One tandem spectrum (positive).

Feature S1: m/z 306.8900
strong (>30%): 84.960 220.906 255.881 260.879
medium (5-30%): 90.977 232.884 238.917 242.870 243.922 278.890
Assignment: Reads as inorganic or metal-containing ion. Retention 13.1 min.

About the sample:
MS platform: Q Exactive
Method: positive mode
Run type: blank
Data set: Marine DOM Hawaii K-Bay Survey
